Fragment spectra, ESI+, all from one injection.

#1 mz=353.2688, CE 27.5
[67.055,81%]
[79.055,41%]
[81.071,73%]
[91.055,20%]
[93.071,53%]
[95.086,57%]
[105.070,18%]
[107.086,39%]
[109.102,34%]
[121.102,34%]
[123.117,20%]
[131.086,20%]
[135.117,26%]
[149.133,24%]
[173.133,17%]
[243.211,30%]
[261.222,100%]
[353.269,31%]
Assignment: A weak lead: MG 18:3, C21H36O4, [M+H]+. Estimated probability 0.57.
Fragment ions: 67.055: C5H7+ | 79.055: C6H7+ | 81.071: C6H9+ | 91.055: C7H7+ | 93.071: C7H9+ | 95.086: C7H11+ | 105.070: C8H9+ | 107.086: C8H11+ | 109.102: C8H13+ | 121.102: C9H13+ | 123.117: C9H15+ | 131.086: C10H11+ | 135.117: C10H15+ | 149.133: C11H17+ | 173.133: C13H17+ (loss of C8H20O4) | 243.211: C18H27+ (loss of C3H10O4) | 261.222: C18H29O+ (loss of C3H8O3) | 353.269: C21H37O4+ (precursor)

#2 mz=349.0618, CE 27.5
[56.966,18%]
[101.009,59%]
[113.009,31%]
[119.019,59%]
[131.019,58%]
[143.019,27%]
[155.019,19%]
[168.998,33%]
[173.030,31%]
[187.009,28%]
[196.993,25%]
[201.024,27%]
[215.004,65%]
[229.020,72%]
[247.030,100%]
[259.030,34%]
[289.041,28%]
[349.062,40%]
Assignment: Mass differences fit C2H4O2 to 289.041, C6H10O5 to 187.009, C6H8O6 to 173.030, C6H12O6 to 168.998. Formula: undetermined. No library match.

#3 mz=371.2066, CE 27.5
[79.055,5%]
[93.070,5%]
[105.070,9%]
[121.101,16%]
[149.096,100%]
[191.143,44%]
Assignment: Likely formula C19H30O7 ([M+H]+, ion C19H31O7+). Estimated probability 0.76.
Fragment ions: 79.055: C6H7+ | 93.070: C7H9+ | 105.070: C8H9+ | 121.101: C9H13+ | 149.096: C10H13O+ | 191.143: C13H19O+ (loss of C6H12O6)

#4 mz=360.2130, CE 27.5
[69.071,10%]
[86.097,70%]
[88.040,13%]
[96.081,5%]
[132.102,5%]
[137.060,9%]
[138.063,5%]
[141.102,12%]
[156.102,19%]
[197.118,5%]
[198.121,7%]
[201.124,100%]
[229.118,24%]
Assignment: Tentatively Asp-Leu-Ile, CCC(C)C(NC(=O)C(CC(C)C)NC(=O)C(N)CC(=O)O)C(=O)O or a related isomer (C16H29N3O6, [M+H]+). Class: Polypeptides. Estimated probability 0.51.
Fragment ions: 69.071: C5H9+ | 86.097: C5H12N+ | 88.040: C3H6NO2+ | 96.081: C6H10N+ | 132.102: C6H14NO2+ | 137.060: C8H9O2+ | 141.102: C7H13N2O+ | 156.102: C8H14NO2+ | 197.118: C11H17O3+ (loss of C5H13N3O3) | 201.124: C9H17N2O3+ (loss of C7H13NO3) | 229.118: C10H17N2O4+ (loss of C6H13NO2)

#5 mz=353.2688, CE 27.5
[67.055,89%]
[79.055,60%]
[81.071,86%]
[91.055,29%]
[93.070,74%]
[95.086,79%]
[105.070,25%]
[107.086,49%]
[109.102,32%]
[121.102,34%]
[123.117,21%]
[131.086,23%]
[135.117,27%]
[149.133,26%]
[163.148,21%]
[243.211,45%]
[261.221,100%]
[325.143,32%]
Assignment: A weak lead: MG 18:3, C21H36O4, [M+H]+. Estimated probability 0.57.
Fragment ions: 67.055: C5H7+ | 79.055: C6H7+ | 81.071: C6H9+ | 91.055: C7H7+ | 93.070: C7H9+ | 95.086: C7H11+ | 105.070: C8H9+ | 107.086: C8H11+ | 109.102: C8H13+ | 121.102: C9H13+ | 123.117: C9H15+ | 131.086: C10H11+ | 135.117: C10H15+ | 149.133: C11H17+ | 163.148: C12H19+ (loss of C9H18O4) | 243.211: C18H27+ (loss of C3H10O4) | 261.221: C18H29O+ (loss of C3H8O3)

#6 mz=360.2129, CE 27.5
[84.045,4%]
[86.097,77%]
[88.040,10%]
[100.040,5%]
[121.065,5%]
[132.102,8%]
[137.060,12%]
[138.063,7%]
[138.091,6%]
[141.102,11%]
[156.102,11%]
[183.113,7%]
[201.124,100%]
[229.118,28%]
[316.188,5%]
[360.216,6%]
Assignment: Tentatively Asp-Leu-Ile, CCC(C)C(NC(=O)C(CC(C)C)NC(=O)C(N)CC(=O)O)C(=O)O or a related isomer (C16H29N3O6, [M+H]+). Estimated probability 0.51.
Fragment ions: 84.045: C4H6NO+ | 86.097: C5H12N+ | 88.040: C3H6NO2+ | 100.040: C4H6NO2+ | 121.065: C8H9O+ | 132.102: C6H14NO2+ | 137.060: C8H9O2+ | 138.091: C8H12NO+ | 141.102: C7H13N2O+ | 156.102: C8H14NO2+ | 183.113: C9H15N2O2+ (loss of C7H15NO4) | 201.124: C9H17N2O3+ (loss of C7H13NO3) | 229.118: C10H17N2O4+ (loss of C6H13NO2) | 316.188: C14H26N3O5+ (loss of C2H4O) | 360.216: C16H30N3O6+ (precursor)

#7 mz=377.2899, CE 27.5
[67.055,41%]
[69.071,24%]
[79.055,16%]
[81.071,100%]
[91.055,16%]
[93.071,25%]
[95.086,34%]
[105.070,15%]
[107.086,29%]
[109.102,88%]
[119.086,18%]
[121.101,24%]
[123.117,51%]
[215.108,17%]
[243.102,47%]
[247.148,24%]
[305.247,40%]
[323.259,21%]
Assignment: Mass differences fit 3 H2O to 323.259. Small ions: 123.117 C9H15+, 121.101 C9H13+, 119.086 C9H11+, 109.102 C8H13+, 107.086 C8H11+, 105.070 C8H9+, 95.086 C7H11+, 93.071 C7H9+, 91.055 C7H7+, 81.071 C6H9+. Commonly read as 91.055 (benzyl or tropylium), though other structures fit. Formula: undetermined. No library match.

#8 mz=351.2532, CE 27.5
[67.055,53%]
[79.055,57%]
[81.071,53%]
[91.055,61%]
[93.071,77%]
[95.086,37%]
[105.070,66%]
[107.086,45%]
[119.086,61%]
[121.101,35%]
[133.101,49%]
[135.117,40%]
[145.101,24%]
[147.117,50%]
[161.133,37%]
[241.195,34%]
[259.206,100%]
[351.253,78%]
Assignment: A weak lead: MG 18:4, C21H34O4, [M+H]+. Estimated probability 0.69.
Fragment ions: 67.055: C5H7+ | 79.055: C6H7+ | 81.071: C6H9+ | 91.055: C7H7+ | 93.071: C7H9+ | 95.086: C7H11+ | 105.070: C8H9+ | 107.086: C8H11+ | 119.086: C9H11+ | 121.101: C9H13+ | 133.101: C10H13+ | 135.117: C10H15+ | 145.101: C11H13+ | 147.117: C11H15+ | 161.133: C12H17+ (loss of C9H18O4) | 241.195: C18H25+ (loss of C3H10O4) | 259.206: C18H27O+ (loss of C3H8O3) | 351.253: C21H35O4+ (precursor)

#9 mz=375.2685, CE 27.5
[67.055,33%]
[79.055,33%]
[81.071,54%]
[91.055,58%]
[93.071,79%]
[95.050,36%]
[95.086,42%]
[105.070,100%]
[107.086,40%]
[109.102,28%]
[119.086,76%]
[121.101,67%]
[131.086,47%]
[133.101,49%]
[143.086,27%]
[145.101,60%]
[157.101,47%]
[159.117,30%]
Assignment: Tentative composition C27H35O+. Estimated probability 0.74.
Fragment ions: 67.055: C5H7+ | 79.055: C6H7+ | 81.071: C6H9+ | 91.055: C7H7+ | 93.071: C7H9+ | 95.050: C6H7O+ | 95.086: C7H11+ | 105.070: C8H9+ | 107.086: C8H11+ | 109.102: C8H13+ | 119.086: C9H11+ | 121.101: C9H13+ | 131.086: C10H11+ | 133.101: C10H13+ | 143.086: C11H11+ | 145.101: C11H13+ | 157.101: C12H13+ | 159.117: C12H15+
Ranked candidates: 3-hydroxy-10'-apo-alpha-carotenal, CC(C=CC=O)=CC=CC=C(C)C=CC=C(C)C=CC1C(C)=CC(O)CC1(C)C as [M+H-H2O]+: 0.13 | CC(C=CC=O)=CC=CC=C(C)C=CC=C(C)C=CC1C(C)=CC=CC1(C)C as [M+H]+ (in silico): 0.09 | other: 0.78

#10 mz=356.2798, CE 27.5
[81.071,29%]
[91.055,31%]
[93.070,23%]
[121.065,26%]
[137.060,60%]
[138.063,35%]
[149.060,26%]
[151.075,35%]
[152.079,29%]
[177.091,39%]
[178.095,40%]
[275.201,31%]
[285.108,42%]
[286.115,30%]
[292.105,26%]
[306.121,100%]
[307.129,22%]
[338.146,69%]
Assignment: Small ions: 121.065 C8H9O+, 93.070 C7H9+, 91.055 C7H7+, 81.071 C6H9+. Commonly read as 91.055 (benzyl or tropylium), though other structures fit. Formula: undetermined. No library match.

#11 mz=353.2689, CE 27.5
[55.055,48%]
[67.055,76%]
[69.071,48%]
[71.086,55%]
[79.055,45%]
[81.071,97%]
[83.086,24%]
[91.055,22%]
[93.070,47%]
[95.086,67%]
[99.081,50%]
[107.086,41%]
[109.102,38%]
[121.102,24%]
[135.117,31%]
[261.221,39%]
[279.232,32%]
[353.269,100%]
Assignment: A weak lead: MG 18:3, C21H36O4, [M+H]+. Estimated probability 0.56.
Fragment ions: 55.055: C4H7+ | 67.055: C5H7+ | 69.071: C5H9+ | 71.086: C5H11+ | 79.055: C6H7+ | 81.071: C6H9+ | 83.086: C6H11+ | 91.055: C7H7+ | 93.070: C7H9+ | 95.086: C7H11+ | 99.081: C6H11O+ | 107.086: C8H11+ | 109.102: C8H13+ | 121.102: C9H13+ | 135.117: C10H15+ | 261.221: C18H29O+ (loss of C3H8O3) | 279.232: C18H31O2+ (loss of C3H6O2) | 353.269: C21H37O4+ (precursor)

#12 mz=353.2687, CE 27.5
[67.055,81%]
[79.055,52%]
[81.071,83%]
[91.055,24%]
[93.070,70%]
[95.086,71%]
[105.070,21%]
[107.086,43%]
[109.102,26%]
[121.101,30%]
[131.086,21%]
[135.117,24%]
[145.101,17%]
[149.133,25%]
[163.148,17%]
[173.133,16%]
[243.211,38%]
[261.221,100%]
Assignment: A weak lead: MG 18:3, C21H36O4, [M+H]+. Estimated probability 0.57.
Fragment ions: 67.055: C5H7+ | 79.055: C6H7+ | 81.071: C6H9+ | 91.055: C7H7+ | 93.070: C7H9+ | 95.086: C7H11+ | 105.070: C8H9+ | 107.086: C8H11+ | 109.102: C8H13+ | 121.101: C9H13+ | 131.086: C10H11+ | 135.117: C10H15+ | 145.101: C11H13+ | 149.133: C11H17+ | 163.148: C12H19+ (loss of C9H18O4) | 173.133: C13H17+ (loss of C8H20O4) | 243.211: C18H27+ (loss of C3H10O4) | 261.221: C18H29O+ (loss of C3H8O3)

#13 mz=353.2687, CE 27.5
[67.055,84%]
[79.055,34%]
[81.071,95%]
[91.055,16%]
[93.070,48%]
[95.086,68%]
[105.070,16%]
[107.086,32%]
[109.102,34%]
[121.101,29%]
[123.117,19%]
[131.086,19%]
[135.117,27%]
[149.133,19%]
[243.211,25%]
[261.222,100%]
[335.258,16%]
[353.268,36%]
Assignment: A weak lead: MG 18:3, C21H36O4, [M+H]+. Estimated probability 0.57.
Fragment ions: 67.055: C5H7+ | 79.055: C6H7+ | 81.071: C6H9+ | 91.055: C7H7+ | 93.070: C7H9+ | 95.086: C7H11+ | 105.070: C8H9+ | 107.086: C8H11+ | 109.102: C8H13+ | 121.101: C9H13+ | 123.117: C9H15+ | 131.086: C10H11+ | 135.117: C10H15+ | 149.133: C11H17+ | 243.211: C18H27+ (loss of C3H10O4) | 261.222: C18H29O+ (loss of C3H8O3) | 335.258: C21H35O3+ (loss of H2O) | 353.268: C21H37O4+ (precursor)

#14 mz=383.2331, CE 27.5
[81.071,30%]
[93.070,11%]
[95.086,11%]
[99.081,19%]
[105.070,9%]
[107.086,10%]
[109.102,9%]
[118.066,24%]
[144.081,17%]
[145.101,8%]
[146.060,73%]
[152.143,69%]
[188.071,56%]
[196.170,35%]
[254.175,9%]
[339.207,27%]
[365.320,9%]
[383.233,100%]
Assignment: Likely formula C23H30N2O3 ([M+H]+, ion C23H31N2O3+). Estimated probability 0.87.
Fragment ions: 81.071: C6H9+ | 93.070: C7H9+ | 95.086: C7H11+ | 99.081: C6H11O+ | 105.070: C8H9+ | 107.086: C8H11+ | 109.102: C8H13+ | 118.066: C8H8N+ | 144.081: C10H10N+ | 145.101: C11H13+ | 146.060: C9H8NO+ | 152.143: C10H18N+ | 188.071: C11H10NO2+ (loss of C12H21NO) | 196.170: C12H22NO+ (loss of C11H9NO2) | 254.175: C14H24NO3+ (loss of C9H7N) | 339.207: C21H27N2O2+ (loss of C2H4O) | 383.233: C23H31N2O3+ (precursor)

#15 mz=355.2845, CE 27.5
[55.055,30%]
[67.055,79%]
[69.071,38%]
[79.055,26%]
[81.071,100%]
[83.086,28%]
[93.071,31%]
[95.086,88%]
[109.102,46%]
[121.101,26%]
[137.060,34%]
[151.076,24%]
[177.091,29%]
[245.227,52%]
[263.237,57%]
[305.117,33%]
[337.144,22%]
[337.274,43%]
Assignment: Likely formula C21H38O4 ([M+H]+, ion C21H39O4+). Estimated probability 0.93.
Fragment ions: 55.055: C4H7+ | 67.055: C5H7+ | 69.071: C5H9+ | 79.055: C6H7+ | 81.071: C6H9+ | 83.086: C6H11+ | 93.071: C7H9+ | 95.086: C7H11+ | 109.102: C8H13+ | 121.101: C9H13+ | 137.060: C8H9O2+ | 151.076: C9H11O2+ | 177.091: C11H13O2+ (loss of C10H26O2) | 245.227: C18H29+ (loss of C3H10O4) | 263.237: C18H31O+ (loss of C3H8O3) | 337.274: C21H37O3+ (loss of H2O)

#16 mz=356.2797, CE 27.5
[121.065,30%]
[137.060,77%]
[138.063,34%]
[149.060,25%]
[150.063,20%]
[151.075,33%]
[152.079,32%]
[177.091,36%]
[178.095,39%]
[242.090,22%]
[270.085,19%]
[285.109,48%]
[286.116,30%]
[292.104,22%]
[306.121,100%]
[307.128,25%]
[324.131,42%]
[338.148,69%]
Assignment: Small ions: 121.065 C8H9O+. Formula: undetermined. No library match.

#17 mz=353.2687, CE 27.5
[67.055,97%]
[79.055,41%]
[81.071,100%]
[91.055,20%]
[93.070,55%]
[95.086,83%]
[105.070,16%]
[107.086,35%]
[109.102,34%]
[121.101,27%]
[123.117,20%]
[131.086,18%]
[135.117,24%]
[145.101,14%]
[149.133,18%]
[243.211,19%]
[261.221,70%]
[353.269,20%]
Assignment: A weak lead: MG 18:3, C21H36O4, [M+H]+. Estimated probability 0.57.
Fragment ions: 67.055: C5H7+ | 79.055: C6H7+ | 81.071: C6H9+ | 91.055: C7H7+ | 93.070: C7H9+ | 95.086: C7H11+ | 105.070: C8H9+ | 107.086: C8H11+ | 109.102: C8H13+ | 121.101: C9H13+ | 123.117: C9H15+ | 131.086: C10H11+ | 135.117: C10H15+ | 145.101: C11H13+ | 149.133: C11H17+ | 243.211: C18H27+ (loss of C3H10O4) | 261.221: C18H29O+ (loss of C3H8O3) | 353.269: C21H37O4+ (precursor)

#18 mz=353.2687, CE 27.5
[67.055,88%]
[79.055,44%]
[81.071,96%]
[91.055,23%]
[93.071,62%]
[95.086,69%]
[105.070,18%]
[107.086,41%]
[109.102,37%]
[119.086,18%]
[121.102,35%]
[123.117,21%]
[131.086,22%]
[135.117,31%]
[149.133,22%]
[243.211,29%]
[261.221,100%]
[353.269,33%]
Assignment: A weak lead: MG 18:3, C21H36O4, [M+H]+. Estimated probability 0.57.
Fragment ions: 67.055: C5H7+ | 79.055: C6H7+ | 81.071: C6H9+ | 91.055: C7H7+ | 93.071: C7H9+ | 95.086: C7H11+ | 105.070: C8H9+ | 107.086: C8H11+ | 109.102: C8H13+ | 119.086: C9H11+ | 121.102: C9H13+ | 123.117: C9H15+ | 131.086: C10H11+ | 135.117: C10H15+ | 149.133: C11H17+ | 243.211: C18H27+ (loss of C3H10O4) | 261.221: C18H29O+ (loss of C3H8O3) | 353.269: C21H37O4+ (precursor)

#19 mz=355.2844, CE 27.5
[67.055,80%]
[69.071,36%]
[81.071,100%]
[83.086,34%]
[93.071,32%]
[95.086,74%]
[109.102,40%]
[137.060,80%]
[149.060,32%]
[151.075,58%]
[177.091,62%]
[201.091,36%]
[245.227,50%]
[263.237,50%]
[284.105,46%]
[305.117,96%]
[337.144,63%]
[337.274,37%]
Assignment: Likely formula C21H38O4 ([M+H]+, ion C21H39O4+). Estimated probability 0.84.
Fragment ions: 67.055: C5H7+ | 69.071: C5H9+ | 81.071: C6H9+ | 83.086: C6H11+ | 93.071: C7H9+ | 95.086: C7H11+ | 109.102: C8H13+ | 137.060: C8H9O2+ | 149.060: C9H9O2+ | 151.075: C9H11O2+ | 177.091: C11H13O2+ (loss of C10H26O2) | 245.227: C18H29+ (loss of C3H10O4) | 263.237: C18H31O+ (loss of C3H8O3) | 337.274: C21H37O3+ (loss of H2O)

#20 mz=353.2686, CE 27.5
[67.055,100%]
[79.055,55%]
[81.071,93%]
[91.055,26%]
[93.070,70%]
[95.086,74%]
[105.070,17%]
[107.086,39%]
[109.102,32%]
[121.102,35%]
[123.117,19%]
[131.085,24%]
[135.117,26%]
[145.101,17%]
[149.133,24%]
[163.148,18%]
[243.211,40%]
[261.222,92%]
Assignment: A weak lead: MG 18:3, C21H36O4, [M+H]+. Estimated probability 0.57.
Fragment ions: 67.055: C5H7+ | 79.055: C6H7+ | 81.071: C6H9+ | 91.055: C7H7+ | 93.070: C7H9+ | 95.086: C7H11+ | 105.070: C8H9+ | 107.086: C8H11+ | 109.102: C8H13+ | 121.102: C9H13+ | 123.117: C9H15+ | 131.085: C10H11+ | 135.117: C10H15+ | 145.101: C11H13+ | 149.133: C11H17+ | 163.148: C12H19+ (loss of C9H18O4) | 243.211: C18H27+ (loss of C3H10O4) | 261.222: C18H29O+ (loss of C3H8O3)

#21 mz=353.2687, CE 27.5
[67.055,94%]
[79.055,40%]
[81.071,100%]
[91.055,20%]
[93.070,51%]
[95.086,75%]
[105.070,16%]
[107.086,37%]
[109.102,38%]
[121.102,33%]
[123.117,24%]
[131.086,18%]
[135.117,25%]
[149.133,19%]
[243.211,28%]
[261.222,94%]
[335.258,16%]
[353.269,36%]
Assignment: A weak lead: MG 18:3, C21H36O4, [M+H]+. Estimated probability 0.57.
Fragment ions: 67.055: C5H7+ | 79.055: C6H7+ | 81.071: C6H9+ | 91.055: C7H7+ | 93.070: C7H9+ | 95.086: C7H11+ | 105.070: C8H9+ | 107.086: C8H11+ | 109.102: C8H13+ | 121.102: C9H13+ | 123.117: C9H15+ | 131.086: C10H11+ | 135.117: C10H15+ | 149.133: C11H17+ | 243.211: C18H27+ (loss of C3H10O4) | 261.222: C18H29O+ (loss of C3H8O3) | 335.258: C21H35O3+ (loss of H2O) | 353.269: C21H37O4+ (precursor)

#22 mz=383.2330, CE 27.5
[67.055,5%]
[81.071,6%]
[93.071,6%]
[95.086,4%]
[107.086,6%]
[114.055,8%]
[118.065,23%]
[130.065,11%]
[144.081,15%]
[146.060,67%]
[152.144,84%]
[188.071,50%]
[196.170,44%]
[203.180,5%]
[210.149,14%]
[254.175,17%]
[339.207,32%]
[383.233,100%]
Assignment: Likely formula C23H30N2O3 ([M+H]+, ion C23H31N2O3+). Estimated probability 0.89.
Fragment ions: 67.055: C5H7+ | 81.071: C6H9+ | 93.071: C7H9+ | 95.086: C7H11+ | 107.086: C8H11+ | 114.055: C5H8NO2+ | 118.065: C8H8N+ | 130.065: C9H8N+ | 144.081: C10H10N+ | 146.060: C9H8NO+ | 152.144: C10H18N+ | 188.071: C11H10NO2+ (loss of C12H21NO) | 196.170: C12H22NO+ (loss of C11H9NO2) | 203.180: C15H23+ (loss of C8H8N2O3) | 210.149: C12H20NO2+ (loss of C11H11NO) | 254.175: C14H24NO3+ (loss of C9H7N) | 339.207: C21H27N2O2+ (loss of C2H4O) | 383.233: C23H31N2O3+ (precursor)

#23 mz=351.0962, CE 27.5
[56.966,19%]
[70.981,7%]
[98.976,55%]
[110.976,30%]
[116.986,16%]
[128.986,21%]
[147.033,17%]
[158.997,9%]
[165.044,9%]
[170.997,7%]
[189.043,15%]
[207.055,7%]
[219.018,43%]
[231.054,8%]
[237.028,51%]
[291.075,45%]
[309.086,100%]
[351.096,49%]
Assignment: Reads as calcium adduct ion (CaC12H23O9+). Estimated probability 0.72.

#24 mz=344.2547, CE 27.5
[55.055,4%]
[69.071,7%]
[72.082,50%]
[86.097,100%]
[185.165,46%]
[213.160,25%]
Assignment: Tentatively Val-Leu-Ile, CCC(C)C(NC(=O)C(CC(C)C)NC(=O)C(N)C(C)C)C(=O)O or a related isomer (C17H33N3O4, [M+H]+). Class: Polypeptides. Estimated probability 0.52.
Fragment ions: 55.055: C4H7+ | 69.071: C5H9+ | 72.082: C4H10N+ | 86.097: C5H12N+ | 185.165: C10H21N2O+ (loss of C7H13NO3) | 213.160: C11H21N2O2+ (loss of C6H13NO2)
Ranked candidates for C17H33N3O4 [M+H]+: Val-Ile-Ile, CCC(C)C(NC(=O)C(NC(=O)C(N)C(C)C)C(C)CC)C(=O)O: 0.06 | Val-Ile-Leu, CCC(C)C(NC(=O)C(N)C(C)C)C(=O)NC(CC(C)C)C(=O)O: 0.04 | Val-Leu-Ile, CCC(C)C(NC(=O)C(CC(C)C)NC(=O)C(N)C(C)C)C(=O)O: 0.03 | other: 0.87

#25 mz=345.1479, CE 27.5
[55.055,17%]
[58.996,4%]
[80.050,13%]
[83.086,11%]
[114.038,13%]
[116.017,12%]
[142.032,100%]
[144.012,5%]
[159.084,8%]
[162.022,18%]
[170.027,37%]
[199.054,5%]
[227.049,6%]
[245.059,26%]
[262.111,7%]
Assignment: Tentative composition C15H25N2O5S+. Estimated probability 0.73.
Fragment ions: 55.055: C4H7+ | 58.996: C2H3S+ | 80.050: C5H6N+ | 83.086: C6H11+ | 114.038: C5H8NS+ | 116.017: C4H6NOS+ | 142.032: C6H8NOS+ | 144.012: C5H6NO2S+ | 159.084: C8H15OS+ (loss of C7H10N2O4) | 162.022: C5H8NO3S+ (loss of C10H17NO2) | 170.027: C7H8NO2S+ (loss of C8H17NO3) | 199.054: C8H11N2O2S+ (loss of C7H14O3) | 227.049: C9H11N2O3S+ (loss of C6H14O2) | 245.059: C9H13N2O4S+ (loss of C6H12O) | 262.111: C11H20NO4S+ (loss of C4H5NO)

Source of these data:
Source given for the study: Solanum nigrum
Instrument: Q Exactive
Study: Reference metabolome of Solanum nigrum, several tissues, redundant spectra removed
